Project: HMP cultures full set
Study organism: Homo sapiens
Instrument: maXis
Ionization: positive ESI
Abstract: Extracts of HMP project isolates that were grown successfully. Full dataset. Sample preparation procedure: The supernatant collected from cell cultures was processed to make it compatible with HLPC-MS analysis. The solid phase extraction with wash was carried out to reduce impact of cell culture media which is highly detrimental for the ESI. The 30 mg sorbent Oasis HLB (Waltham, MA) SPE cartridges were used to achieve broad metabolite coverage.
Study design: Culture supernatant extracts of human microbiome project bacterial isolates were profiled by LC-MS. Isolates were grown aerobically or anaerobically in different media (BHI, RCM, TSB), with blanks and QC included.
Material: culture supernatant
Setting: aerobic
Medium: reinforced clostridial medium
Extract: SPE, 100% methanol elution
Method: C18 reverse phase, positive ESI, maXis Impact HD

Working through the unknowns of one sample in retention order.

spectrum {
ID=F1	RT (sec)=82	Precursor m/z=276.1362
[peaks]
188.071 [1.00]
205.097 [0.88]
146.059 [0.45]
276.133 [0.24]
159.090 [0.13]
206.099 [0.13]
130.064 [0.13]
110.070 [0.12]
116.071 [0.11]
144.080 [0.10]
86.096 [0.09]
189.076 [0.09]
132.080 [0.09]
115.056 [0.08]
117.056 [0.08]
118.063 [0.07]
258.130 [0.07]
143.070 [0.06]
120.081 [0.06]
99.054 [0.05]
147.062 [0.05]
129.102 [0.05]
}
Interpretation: Ion C14H18N3O3+, likely [M+H]+ of C14H17N3O3; structure open. A better scan would help confirm this.
Assigned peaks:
  86.096 = C5H12N+
  99.054 = C4H7N2O+
  110.070 = C5H8N3+
  116.071 = C5H10NO2+
  130.064 = C9H8N+
  132.080 = C9H10N+
  143.070 = C7H11O3+
  144.080 = C10H10N+
  146.059 = C9H8NO+
  159.090 = C10H11N2+
  188.071 = C11H10NO2+ loss of C3H8N2O
  205.097 = C11H13N2O2+ loss of C3H5NO
  276.133 = precursor
Ranked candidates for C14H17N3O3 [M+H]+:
  Alanyl-tryptophan, CC(N)C(=O)NC(Cc1c[nH]c2ccccc12)C(=O)O: 0.50
  CNCC(=O)NC(Cc1c[nH]c2ccccc12)C(=O)O: 0.05
  CC(N)C(=O)NC(Cc1cc2ccccc2[nH]1)C(=O)O: 0.04
  not listed: 0.41

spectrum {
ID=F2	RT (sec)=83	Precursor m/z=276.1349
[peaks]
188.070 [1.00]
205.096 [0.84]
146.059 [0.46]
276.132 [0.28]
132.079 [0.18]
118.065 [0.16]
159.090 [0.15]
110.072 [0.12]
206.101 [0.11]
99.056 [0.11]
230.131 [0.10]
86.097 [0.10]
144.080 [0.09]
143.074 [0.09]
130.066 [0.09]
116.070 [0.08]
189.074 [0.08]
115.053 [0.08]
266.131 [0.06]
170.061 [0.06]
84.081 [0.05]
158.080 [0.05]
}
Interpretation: Likely Alanyl-tryptophan, CC(N)C(=O)NC(Cc1c[nH]c2ccccc12)C(=O)O or a close isomer (C14H17N3O3, [M+H]+).
Assigned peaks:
  84.081 = C5H10N+
  86.097 = C5H12N+
  99.056 = C4H7N2O+
  115.053 = C9H7+
  116.070 = C5H10NO2+
  118.065 = C8H8N+
  130.066 = C9H8N+
  132.079 = C9H10N+
  144.080 = C10H10N+
  146.059 = C9H8NO+
  158.080 = C7H12NO3+
  159.090 = C10H11N2+
  188.070 = C11H10NO2+ loss of C3H8N2O
  205.096 = C11H13N2O2+ loss of C3H5NO
  276.132 = precursor
Ranked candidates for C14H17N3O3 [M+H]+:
  Alanyl-tryptophan, CC(N)C(=O)NC(Cc1c[nH]c2ccccc12)C(=O)O: 0.71
  not listed: 0.29

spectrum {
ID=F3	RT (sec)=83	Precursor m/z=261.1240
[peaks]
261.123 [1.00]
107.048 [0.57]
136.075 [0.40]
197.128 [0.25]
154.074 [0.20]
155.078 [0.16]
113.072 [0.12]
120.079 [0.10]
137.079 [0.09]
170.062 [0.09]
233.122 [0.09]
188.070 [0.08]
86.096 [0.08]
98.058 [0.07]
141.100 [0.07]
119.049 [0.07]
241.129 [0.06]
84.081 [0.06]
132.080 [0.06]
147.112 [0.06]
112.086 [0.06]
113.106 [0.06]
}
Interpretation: Likely cyclo(tyrosyl-prolyl), O=C1NC(Cc2ccc(O)cc2)C(=O)N2CCCC12 or a close isomer (C14H16N2O3, [M+H]+).
Assigned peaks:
  84.081 = C5H10N+
  86.096 = C5H12N+
  107.048 = C7H7O+
  113.106 = C6H13N2+
  119.049 = C8H7O+
  132.080 = C9H10N+
  136.075 = C8H10NO+
  154.074 = C7H10N2O2+•
  188.070 = C11H10NO2+ loss of C3H7NO
  261.123 = precursor
Ranked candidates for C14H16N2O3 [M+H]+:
  cyclo(tyrosyl-prolyl), O=C1NC(Cc2ccc(O)cc2)C(=O)N2CCCC12: 0.86
  not listed: 0.14

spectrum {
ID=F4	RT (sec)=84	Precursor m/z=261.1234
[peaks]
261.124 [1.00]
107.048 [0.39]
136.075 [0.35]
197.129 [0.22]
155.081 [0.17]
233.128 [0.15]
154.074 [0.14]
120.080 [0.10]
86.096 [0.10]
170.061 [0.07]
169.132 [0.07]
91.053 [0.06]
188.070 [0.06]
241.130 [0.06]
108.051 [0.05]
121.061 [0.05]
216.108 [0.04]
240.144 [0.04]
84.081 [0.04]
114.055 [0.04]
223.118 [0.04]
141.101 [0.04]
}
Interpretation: Tentatively cyclo(tyrosyl-prolyl), O=C1NC(Cc2ccc(O)cc2)C(=O)N2CCCC12 or a related isomer (C14H16N2O3, [M+H]+).
Assigned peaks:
  84.081 = C5H10N+
  86.096 = C5H12N+
  91.053 = C7H7+
  107.048 = C7H7O+
  114.055 = C5H8NO2+
  121.061 = C3H9N2O3+
  136.075 = C8H10NO+
  141.101 = C7H13N2O+
  154.074 = C7H10N2O2+•
  155.081 = C7H11N2O2+
  188.070 = C11H10NO2+ loss of C3H7NO
  233.128 = C13H17N2O2+ loss of CO
  261.124 = precursor
Ranked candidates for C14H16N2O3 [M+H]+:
  cyclo(tyrosyl-prolyl), O=C1NC(Cc2ccc(O)cc2)C(=O)N2CCCC12: 0.58
  not listed: 0.42

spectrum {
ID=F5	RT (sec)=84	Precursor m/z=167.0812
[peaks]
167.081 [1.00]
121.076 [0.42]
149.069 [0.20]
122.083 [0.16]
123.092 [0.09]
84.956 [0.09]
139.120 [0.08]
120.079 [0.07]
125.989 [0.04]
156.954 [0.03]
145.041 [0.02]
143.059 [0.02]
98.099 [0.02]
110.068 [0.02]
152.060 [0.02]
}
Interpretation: Ion C8H11N2O2+, likely [M+H]+ of C8H10N2O2; structure open. A better scan would help confirm this.
Assigned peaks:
  121.076 = C7H9N2+ loss of CH2O2
  122.083 = C7H10N2+•
  123.092 = C7H11N2+ loss of CO2
  167.081 = precursor

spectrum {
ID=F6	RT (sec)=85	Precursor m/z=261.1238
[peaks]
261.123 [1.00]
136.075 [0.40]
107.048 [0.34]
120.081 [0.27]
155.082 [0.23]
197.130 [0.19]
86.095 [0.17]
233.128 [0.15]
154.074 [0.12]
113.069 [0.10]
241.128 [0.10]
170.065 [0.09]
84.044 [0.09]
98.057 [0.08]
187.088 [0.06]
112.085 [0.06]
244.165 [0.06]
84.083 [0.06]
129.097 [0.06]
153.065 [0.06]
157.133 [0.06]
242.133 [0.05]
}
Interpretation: Tentatively cyclo(tyrosyl-prolyl), O=C1NC(Cc2ccc(O)cc2)C(=O)N2CCCC12 or a related isomer (C14H16N2O3, [M+H]+).
Assigned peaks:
  84.044 = C4H6NO+
  86.095 = C5H12N+
  107.048 = C7H7O+
  113.069 = C5H9N2O+
  136.075 = C8H10NO+
  153.065 = C7H9N2O2+
  154.074 = C7H10N2O2+•
  233.128 = C13H17N2O2+ loss of CO
  261.123 = precursor
Ranked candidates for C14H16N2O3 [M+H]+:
  cyclo(tyrosyl-prolyl), O=C1NC(Cc2ccc(O)cc2)C(=O)N2CCCC12: 0.57
  not listed: 0.43

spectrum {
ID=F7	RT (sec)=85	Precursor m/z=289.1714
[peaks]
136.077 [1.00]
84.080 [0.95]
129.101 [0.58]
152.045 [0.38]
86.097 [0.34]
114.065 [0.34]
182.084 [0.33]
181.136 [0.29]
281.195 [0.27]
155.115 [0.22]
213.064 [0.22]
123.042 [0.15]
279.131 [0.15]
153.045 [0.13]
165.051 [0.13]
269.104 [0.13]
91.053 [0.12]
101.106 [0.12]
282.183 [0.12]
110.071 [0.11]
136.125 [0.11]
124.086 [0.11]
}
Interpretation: Small ions: 114.065 C4H8N3O+, 101.106 C5H13N2+, 86.097 C5H12N+, 84.080 C5H10N+. Often a marker: 86.097 (leucine or isoleucine immonium), 84.080 (lysine or pipecolate immonium); isomers are possible. No confident formula. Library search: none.

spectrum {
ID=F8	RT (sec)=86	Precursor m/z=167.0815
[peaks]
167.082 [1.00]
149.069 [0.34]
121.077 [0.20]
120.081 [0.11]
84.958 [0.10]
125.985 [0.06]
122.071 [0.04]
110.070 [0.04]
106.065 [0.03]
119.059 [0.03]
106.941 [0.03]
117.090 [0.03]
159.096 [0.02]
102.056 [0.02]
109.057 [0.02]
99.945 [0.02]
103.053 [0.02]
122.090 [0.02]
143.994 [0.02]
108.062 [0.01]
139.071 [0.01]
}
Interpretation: Ion C8H11N2O2+, likely [M+H]+ of C8H10N2O2; structure open.
Assigned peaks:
  106.065 = C7H8N+ loss of CH3NO2
  119.059 = C7H7N2+ loss of CH4O2
  121.077 = C7H9N2+ loss of CH2O2
  149.069 = C8H9N2O+ loss of H2O
  167.082 = precursor

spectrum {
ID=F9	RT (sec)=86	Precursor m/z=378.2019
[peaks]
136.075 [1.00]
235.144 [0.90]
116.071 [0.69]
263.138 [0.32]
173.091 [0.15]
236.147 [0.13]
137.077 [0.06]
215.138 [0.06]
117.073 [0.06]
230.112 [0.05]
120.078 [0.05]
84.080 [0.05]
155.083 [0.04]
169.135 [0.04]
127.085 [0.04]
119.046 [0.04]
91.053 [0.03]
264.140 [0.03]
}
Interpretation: Tentatively Tyr-Val-Pro, CC(C)C(NC(=O)C(N)Cc1ccc(O)cc1)C(=O)N1CCCC1C(=O)O or a related isomer (C19H27N3O5, [M+H]+). Class: Carboxylic acids and derivatives.
Assigned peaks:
  84.080 = C5H10N+
  116.071 = C5H10NO2+
  127.085 = C6H11N2O+
  136.075 = C8H10NO+
  173.091 = C7H13N2O3+
  215.138 = C10H19N2O3+
  230.112 = C9H16N3O4+
  235.144 = C13H19N2O2+
  263.138 = C14H19N2O3+
Ranked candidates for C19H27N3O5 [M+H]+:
  Tyr-Val-Pro, CC(C)C(NC(=O)C(N)Cc1ccc(O)cc1)C(=O)N1CCCC1C(=O)O: 0.69
  Val-Tyr-Pro, CC(C)C(N)C(=O)NC(Cc1ccc(O)cc1)C(=O)N1CCCC1C(=O)O: 0.12
  not listed: 0.19

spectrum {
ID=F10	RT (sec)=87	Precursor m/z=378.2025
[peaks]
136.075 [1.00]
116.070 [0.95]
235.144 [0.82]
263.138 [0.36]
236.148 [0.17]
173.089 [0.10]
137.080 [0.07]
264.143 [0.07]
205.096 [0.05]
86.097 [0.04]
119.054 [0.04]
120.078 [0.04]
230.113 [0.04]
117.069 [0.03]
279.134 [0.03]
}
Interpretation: Tentatively Tyr-Val-Pro, CC(C)C(NC(=O)C(N)Cc1ccc(O)cc1)C(=O)N1CCCC1C(=O)O or a related isomer (C19H27N3O5, [M+H]+).
Assigned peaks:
  86.097 = C5H12N+
  116.070 = C5H10NO2+
  136.075 = C8H10NO+
  205.096 = C11H13N2O2+
  235.144 = C13H19N2O2+
  263.138 = C14H19N2O3+
Ranked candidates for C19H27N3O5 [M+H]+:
  Val-Tyr-Pro, CC(C)C(N)C(=O)NC(Cc1ccc(O)cc1)C(=O)N1CCCC1C(=O)O: 0.27
  Tyr-Val-Pro, CC(C)C(NC(=O)C(N)Cc1ccc(O)cc1)C(=O)N1CCCC1C(=O)O: 0.20
  not listed: 0.53

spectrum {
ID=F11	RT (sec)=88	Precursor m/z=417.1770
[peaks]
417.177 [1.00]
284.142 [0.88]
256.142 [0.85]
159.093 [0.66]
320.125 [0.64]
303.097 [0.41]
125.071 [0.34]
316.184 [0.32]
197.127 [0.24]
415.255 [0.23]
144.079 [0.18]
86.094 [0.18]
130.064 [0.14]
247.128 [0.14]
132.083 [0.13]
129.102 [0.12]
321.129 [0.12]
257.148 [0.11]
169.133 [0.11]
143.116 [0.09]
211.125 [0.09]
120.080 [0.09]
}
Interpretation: Likely O=C(O)CC(NC(=O)C(Cc1c[nH]c2ccccc12)NC(=O)C1CCCN1)C(=O)O or a close isomer (C20H24N4O6, [M+H]+).
Assigned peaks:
  125.071 = C6H9N2O+
  130.064 = C9H8N+
  169.133 = C9H17N2O+
  197.127 = C10H17N2O2+
  247.128 = C10H19N2O5+
  256.142 = C15H18N3O+
  284.142 = C18H20O3+•
  303.097 = C15H15N2O5+
  417.177 = precursor
Ranked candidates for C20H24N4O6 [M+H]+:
  O=C(O)CC(NC(=O)C(Cc1c[nH]c2ccccc12)NC(=O)C1CCCN1)C(=O)O: 0.77
  not listed: 0.23

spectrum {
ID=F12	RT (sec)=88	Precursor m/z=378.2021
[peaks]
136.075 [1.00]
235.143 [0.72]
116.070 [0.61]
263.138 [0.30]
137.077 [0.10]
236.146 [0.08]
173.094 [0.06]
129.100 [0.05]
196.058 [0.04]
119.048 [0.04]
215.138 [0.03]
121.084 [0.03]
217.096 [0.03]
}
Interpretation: Tentatively Tyr-Val-Pro, CC(C)C(NC(=O)C(N)Cc1ccc(O)cc1)C(=O)N1CCCC1C(=O)O or a related isomer (C19H27N3O5, [M+H]+). Class: Carboxylic acids and derivatives.
Assigned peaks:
  116.070 = C5H10NO2+
  136.075 = C8H10NO+
  235.143 = C13H19N2O2+
  263.138 = C14H19N2O3+
Ranked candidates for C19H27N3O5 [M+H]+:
  Val-Tyr-Pro, CC(C)C(N)C(=O)NC(Cc1ccc(O)cc1)C(=O)N1CCCC1C(=O)O: 0.27
  Tyr-Val-Pro, CC(C)C(NC(=O)C(N)Cc1ccc(O)cc1)C(=O)N1CCCC1C(=O)O: 0.20
  not listed: 0.53

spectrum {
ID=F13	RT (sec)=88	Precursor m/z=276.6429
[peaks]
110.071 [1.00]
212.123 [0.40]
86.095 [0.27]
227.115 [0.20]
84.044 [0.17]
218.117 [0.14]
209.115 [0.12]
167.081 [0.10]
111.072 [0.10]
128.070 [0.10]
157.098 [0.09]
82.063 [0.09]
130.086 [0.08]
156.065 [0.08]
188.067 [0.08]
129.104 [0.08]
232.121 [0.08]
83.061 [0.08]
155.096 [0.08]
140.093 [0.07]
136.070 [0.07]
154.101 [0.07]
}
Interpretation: No confident formula. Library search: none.

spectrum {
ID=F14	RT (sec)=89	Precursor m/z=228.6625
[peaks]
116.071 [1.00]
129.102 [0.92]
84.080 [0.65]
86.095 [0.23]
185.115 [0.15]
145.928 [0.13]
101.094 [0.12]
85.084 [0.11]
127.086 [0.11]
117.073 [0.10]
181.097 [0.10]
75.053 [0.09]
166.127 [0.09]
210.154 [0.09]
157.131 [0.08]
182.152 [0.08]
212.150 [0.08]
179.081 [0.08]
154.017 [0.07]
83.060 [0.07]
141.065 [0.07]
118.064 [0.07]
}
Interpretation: No confident formula. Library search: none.

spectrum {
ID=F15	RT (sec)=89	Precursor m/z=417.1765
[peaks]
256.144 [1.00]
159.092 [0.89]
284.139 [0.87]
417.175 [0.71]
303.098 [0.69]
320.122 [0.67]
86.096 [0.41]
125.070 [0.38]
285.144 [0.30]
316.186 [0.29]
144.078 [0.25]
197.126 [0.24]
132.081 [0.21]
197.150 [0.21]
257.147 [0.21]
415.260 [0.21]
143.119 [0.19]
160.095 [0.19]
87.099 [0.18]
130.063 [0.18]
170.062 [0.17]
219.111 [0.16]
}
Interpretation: Likely O=C(O)CC(NC(=O)C(Cc1c[nH]c2ccccc12)NC(=O)C1CCCN1)C(=O)O or a close isomer (C20H24N4O6, [M+H]+).
Assigned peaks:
  86.096 = C5H12N+
  125.070 = C6H9N2O+
  132.081 = C9H10N+
  159.092 = C10H11N2+
  219.111 = C12H15N2O2+
  256.144 = C15H18N3O+
  284.139 = C16H18N3O2+
  303.098 = C15H15N2O5+
  320.122 = C15H18N3O5+ loss of C5H7NO
  417.175 = precursor
Ranked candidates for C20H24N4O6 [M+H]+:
  O=C(O)CC(NC(=O)C(Cc1c[nH]c2ccccc12)NC(=O)C1CCCN1)C(=O)O: 0.76
  not listed: 0.24

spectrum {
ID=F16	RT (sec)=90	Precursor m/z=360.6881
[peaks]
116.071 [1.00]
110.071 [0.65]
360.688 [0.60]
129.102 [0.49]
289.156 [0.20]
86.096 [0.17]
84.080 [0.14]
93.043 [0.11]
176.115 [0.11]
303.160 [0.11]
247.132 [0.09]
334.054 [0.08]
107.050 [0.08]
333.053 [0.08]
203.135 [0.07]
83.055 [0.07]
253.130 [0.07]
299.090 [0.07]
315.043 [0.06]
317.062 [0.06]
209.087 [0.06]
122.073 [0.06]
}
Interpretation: Small ions: 116.071 C5H10NO2+, 86.096 C5H12N+, 84.080 C5H10N+. Often a marker: 86.096 (leucine or isoleucine immonium); isomers are possible. No confident formula. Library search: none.

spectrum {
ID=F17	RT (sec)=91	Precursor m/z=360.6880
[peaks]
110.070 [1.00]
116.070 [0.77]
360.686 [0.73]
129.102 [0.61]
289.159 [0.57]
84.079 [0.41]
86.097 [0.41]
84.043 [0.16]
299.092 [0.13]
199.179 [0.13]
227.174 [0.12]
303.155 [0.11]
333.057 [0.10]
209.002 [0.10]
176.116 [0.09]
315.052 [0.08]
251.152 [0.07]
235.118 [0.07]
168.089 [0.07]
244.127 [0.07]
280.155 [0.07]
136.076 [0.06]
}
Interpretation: Small ions: 116.070 C5H10NO2+, 86.097 C5H12N+. Often a marker: 86.097 (leucine or isoleucine immonium); isomers are possible. No confident formula. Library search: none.

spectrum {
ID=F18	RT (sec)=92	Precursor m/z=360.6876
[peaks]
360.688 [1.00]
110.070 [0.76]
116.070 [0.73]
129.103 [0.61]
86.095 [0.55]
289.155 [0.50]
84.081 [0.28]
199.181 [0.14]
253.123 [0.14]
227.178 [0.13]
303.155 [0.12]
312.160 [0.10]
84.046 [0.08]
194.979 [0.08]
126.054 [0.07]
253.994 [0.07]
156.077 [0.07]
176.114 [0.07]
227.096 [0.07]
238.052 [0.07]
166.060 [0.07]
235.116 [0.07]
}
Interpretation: Small ions: 116.070 C5H10NO2+, 86.095 C5H12N+, 84.081 C5H10N+. Often a marker: 86.095 (leucine or isoleucine immonium), 84.081 (lysine or pipecolate immonium); isomers are possible. No confident formula. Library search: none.

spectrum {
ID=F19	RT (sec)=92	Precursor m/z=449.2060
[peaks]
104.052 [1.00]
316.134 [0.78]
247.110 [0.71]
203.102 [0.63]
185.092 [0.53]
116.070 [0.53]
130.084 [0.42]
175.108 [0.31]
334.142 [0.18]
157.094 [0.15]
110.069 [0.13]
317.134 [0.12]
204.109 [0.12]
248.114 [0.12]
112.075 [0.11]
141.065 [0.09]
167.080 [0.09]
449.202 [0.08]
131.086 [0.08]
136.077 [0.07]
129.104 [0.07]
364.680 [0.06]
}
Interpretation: Likely CSCCC(NC(=O)C(NC(=O)C(N)C(C)O)C(C)O)C(=O)N1CCCC1C(=O)O or a close isomer (C18H32N4O7S, [M+H]+).
Assigned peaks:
  104.052 = C4H10NS+
  112.075 = C6H10NO+
  116.070 = C5H10NO2+
  141.065 = C6H9N2O2+
  167.080 = C8H11N2O2+
  175.108 = C7H15N2O3+
  185.092 = C8H13N2O3+
  203.102 = C8H15N2O4+
  247.110 = C10H19N2O3S+
  317.134 = C13H21N2O7+
  334.142 = C13H24N3O5S+
  449.202 = precursor
Ranked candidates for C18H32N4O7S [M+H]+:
  CSCCC(NC(=O)C(NC(=O)C(N)C(C)O)C(C)O)C(=O)N1CCCC1C(=O)O: 0.77
  not listed: 0.23

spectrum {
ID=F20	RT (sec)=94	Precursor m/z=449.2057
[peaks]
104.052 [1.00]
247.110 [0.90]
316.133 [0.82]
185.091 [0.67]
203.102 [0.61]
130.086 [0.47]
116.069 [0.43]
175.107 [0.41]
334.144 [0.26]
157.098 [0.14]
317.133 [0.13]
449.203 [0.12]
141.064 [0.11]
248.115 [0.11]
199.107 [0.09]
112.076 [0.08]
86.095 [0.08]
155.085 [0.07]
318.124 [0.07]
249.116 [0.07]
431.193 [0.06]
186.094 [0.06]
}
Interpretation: Likely CSCCC(NC(=O)C(NC(=O)C(N)C(C)O)C(C)O)C(=O)N1CCCC1C(=O)O or a close isomer (C18H32N4O7S, [M+H]+).
Assigned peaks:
  86.095 = C5H12N+
  104.052 = C4H10NS+
  112.076 = C6H10NO+
  116.069 = C5H10NO2+
  130.086 = C6H12NO2+
  155.085 = C12H11+
  175.107 = C7H15N2O3+
  185.091 = C8H13N2O3+
  199.107 = C9H15N2O3+
  203.102 = C8H15N2O4+
  247.110 = C10H19N2O3S+
  317.133 = C13H21N2O7+
  318.124 = C16H20N3O2S+
  431.193 = C18H31N4O6S+ loss of H2O
  449.203 = precursor
Ranked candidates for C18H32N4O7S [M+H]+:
  CSCCC(NC(=O)C(NC(=O)C(N)C(C)O)C(C)O)C(=O)N1CCCC1C(=O)O: 0.77
  not listed: 0.23

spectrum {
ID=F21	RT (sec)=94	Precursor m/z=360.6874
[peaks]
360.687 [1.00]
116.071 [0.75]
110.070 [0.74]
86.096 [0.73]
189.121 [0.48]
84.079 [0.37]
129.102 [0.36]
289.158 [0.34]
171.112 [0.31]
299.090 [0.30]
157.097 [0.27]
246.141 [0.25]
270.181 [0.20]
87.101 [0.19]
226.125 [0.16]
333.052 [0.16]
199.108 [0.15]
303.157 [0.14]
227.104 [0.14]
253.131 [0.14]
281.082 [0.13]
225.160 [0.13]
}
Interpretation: Small ions: 116.071 C5H10NO2+, 86.096 C5H12N+. Often a marker: 86.096 (leucine or isoleucine immonium); isomers are possible. No confident formula. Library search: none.

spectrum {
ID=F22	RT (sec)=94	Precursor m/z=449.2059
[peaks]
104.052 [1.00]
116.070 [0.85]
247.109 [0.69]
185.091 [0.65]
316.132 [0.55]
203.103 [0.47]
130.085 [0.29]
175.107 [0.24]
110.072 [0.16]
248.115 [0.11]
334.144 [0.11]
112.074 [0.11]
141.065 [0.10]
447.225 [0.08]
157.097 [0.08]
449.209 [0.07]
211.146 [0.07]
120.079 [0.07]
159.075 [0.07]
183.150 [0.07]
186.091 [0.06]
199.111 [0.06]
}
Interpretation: Tentatively CSCCC(NC(=O)C(NC(=O)C(N)C(C)O)C(C)O)C(=O)N1CCCC1C(=O)O or a related isomer (C18H32N4O7S, [M+H]+).
Assigned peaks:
  104.052 = C4H10NS+
  112.074 = C6H10NO+
  116.070 = C5H10NO2+
  130.085 = C6H12NO2+
  141.065 = C6H9N2O2+
  157.097 = C7H13N2O2+
  159.075 = C6H11N2O3+
  175.107 = C7H15N2O3+
  185.091 = C8H13N2O3+
  186.091 = C12H12NO+
  199.111 = C14H15O+
  203.103 = C8H15N2O4+
  211.146 = C16H19+
  247.109 = C10H19N2O3S+
  316.132 = C13H22N3O4S+
  449.209 = precursor
Ranked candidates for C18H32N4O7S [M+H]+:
  CSCCC(NC(=O)C(NC(=O)C(N)C(C)O)C(C)O)C(=O)N1CCCC1C(=O)O: 0.52
  not listed: 0.48
